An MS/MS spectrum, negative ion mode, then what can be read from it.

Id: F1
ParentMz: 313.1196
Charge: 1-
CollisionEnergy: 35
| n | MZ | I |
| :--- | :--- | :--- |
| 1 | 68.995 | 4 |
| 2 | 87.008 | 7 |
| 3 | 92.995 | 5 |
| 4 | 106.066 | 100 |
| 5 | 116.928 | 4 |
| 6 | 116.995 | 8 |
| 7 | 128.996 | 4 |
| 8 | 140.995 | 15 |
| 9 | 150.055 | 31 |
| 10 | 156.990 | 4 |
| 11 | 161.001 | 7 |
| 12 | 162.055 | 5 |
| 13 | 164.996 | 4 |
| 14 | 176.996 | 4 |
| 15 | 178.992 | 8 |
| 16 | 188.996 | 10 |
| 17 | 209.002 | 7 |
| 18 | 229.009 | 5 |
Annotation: Peaks explained: 162.055 C9H8NO2-, 150.055 C8H8NO2-, 106.066 C7H8N-, 87.008 C3H3O3-. Best ion formula, uncertain: C17H17N2O4-. The spectrum may be mixed. tR 8.7 min.

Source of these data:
Source: Homo sapiens
Acquired on: Thermo Orbitrap Fusion Lumos Tribrid
Preparation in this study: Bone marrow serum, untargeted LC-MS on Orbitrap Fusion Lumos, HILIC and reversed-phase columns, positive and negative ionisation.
Method: reversed-phase negative
Time: day 28 after CAR T infusion
Material: bone marrow serum
Treatment: CD19 CAR T cell therapy
Clinical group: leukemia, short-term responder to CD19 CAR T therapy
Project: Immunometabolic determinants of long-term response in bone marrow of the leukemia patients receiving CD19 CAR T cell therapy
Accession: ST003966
